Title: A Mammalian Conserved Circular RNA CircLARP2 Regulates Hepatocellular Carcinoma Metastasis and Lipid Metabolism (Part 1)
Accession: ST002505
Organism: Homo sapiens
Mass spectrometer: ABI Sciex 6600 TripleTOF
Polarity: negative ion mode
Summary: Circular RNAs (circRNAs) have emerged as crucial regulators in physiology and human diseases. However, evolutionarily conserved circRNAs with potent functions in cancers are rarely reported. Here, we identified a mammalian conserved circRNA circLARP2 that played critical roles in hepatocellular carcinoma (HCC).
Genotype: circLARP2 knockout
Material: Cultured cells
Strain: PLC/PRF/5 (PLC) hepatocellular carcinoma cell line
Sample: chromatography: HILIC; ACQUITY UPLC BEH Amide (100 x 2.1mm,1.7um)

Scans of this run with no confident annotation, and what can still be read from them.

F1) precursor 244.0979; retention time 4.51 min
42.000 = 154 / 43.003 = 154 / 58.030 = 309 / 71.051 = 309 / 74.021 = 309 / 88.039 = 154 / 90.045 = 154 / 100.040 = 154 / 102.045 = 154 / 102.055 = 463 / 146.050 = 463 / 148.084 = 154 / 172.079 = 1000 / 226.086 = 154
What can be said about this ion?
Ion C14H14NO3-, likely [M-H]- of C14H15NO3; structure open. Much of the strong signal is not assigned to this ion.

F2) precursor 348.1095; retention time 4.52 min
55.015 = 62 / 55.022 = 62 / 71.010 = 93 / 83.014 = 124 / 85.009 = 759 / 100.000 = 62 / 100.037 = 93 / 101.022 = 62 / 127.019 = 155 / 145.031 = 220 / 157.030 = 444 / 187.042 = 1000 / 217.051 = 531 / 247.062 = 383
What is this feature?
Losses from the precursor: C8H13NO5 to 145.031. By mass alone: 83.014 C4H3O2-.

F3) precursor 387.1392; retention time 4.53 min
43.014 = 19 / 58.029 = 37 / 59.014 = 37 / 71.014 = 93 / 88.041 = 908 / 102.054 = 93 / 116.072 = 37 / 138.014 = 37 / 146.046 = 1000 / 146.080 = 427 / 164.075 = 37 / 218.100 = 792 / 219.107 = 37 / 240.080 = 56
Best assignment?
By mass alone: 88.041 C3H6NO2-, 71.014 C3H3O2-.

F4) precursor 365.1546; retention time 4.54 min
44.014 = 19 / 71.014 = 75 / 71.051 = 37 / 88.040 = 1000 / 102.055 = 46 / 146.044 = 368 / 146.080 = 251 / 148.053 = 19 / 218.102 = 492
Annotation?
By mass alone: 88.040 C3H6NO2-, 71.014 C3H3O2-.

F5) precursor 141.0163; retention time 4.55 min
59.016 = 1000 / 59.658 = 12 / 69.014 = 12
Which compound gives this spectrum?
Probably not a sample metabolite as such: salt cluster ion, C4H6O4Na-. This scan alone may not settle the call.

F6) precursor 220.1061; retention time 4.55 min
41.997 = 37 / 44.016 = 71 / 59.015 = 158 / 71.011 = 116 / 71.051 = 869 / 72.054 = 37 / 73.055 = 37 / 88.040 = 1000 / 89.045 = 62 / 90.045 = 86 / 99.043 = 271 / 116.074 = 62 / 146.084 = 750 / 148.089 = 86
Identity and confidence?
By mass alone: 88.040 C3H6NO2-, 71.051 C4H7O-, 59.015 C2H3O2-. The spectrum may be mixed.

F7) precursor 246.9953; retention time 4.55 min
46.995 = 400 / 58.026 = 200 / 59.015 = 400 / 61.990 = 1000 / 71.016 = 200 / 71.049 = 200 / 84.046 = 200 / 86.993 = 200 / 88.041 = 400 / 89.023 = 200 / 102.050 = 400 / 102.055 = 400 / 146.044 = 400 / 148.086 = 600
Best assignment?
No annotation.

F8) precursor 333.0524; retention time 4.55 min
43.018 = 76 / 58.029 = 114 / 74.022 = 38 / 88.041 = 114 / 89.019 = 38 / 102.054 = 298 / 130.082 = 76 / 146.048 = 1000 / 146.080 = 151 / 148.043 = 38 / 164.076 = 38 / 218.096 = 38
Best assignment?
By mass alone: 88.041 C3H6NO2-, 58.029 C2H4NO-, 43.018 C2H3O-.

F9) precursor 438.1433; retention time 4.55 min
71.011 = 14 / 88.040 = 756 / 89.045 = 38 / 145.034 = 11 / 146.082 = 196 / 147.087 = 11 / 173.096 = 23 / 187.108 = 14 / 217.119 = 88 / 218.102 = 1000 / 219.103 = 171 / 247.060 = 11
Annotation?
Ranked ion formulas (unconfirmed): C20H25ClN3O6- (90% of fragment height). By mass alone: 146.082 C6H12NO3-, 88.040 C3H6NO2-. The spectrum may be mixed.

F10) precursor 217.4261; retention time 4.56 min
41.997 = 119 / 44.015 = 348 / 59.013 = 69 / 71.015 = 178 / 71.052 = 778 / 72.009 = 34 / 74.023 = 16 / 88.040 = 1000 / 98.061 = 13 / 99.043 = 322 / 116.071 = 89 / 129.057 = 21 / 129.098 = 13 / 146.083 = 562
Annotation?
Unknown.

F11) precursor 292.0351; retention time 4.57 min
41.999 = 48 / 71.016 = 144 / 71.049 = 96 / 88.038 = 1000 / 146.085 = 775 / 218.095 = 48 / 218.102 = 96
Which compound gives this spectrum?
The ion is C8H16Cl2NO6-. This ion alone may not settle the call.

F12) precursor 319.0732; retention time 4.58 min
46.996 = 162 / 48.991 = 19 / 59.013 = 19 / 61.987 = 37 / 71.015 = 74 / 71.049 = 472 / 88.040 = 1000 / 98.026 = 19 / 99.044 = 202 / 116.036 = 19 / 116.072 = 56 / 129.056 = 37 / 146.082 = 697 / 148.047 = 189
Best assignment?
By mass alone: 146.082 C6H12NO3-, 116.072 C5H10NO2-, 88.040 C3H6NO2-.

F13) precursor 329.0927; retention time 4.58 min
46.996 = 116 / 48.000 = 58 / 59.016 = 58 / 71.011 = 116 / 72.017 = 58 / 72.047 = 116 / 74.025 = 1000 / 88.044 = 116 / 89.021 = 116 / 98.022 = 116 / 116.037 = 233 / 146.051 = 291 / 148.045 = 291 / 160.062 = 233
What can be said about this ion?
By mass alone: 74.025 C2H4NO2-. Often a marker: 74.025 (glycinate); isomers are possible.

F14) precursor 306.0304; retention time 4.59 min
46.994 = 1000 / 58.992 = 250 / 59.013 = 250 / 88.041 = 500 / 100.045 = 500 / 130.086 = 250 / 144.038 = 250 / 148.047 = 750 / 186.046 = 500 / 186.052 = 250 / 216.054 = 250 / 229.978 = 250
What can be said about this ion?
By mass alone: 88.041 C3H6NO2-, 59.013 C2H3O2-.

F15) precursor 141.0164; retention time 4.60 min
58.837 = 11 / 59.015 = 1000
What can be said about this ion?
Probably not a sample metabolite as such: salt cluster ion, C4H6O4Na-. This scan alone may not settle the call.
